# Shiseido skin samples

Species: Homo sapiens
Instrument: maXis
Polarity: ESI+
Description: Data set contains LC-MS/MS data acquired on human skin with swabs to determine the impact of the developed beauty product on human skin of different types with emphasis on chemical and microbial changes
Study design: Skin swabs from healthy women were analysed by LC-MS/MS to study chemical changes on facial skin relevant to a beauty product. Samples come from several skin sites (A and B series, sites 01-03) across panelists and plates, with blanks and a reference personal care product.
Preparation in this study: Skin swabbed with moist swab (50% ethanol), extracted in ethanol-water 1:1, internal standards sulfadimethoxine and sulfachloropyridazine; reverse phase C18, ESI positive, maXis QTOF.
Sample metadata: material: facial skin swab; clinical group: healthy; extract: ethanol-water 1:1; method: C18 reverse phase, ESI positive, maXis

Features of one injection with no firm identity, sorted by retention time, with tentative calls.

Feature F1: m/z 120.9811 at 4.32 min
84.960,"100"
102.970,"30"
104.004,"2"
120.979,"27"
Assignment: Likely calcium adduct ion: CaCH5O4+. A better scan would help confirm this.

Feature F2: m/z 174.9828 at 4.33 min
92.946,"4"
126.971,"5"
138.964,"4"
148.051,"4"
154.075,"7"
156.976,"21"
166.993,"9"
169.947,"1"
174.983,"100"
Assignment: Likely inorganic or metal-containing ion. A better scan would help confirm this.

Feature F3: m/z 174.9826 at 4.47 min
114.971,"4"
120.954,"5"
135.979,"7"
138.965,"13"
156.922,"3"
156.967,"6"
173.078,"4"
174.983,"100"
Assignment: Likely inorganic or metal-containing ion.
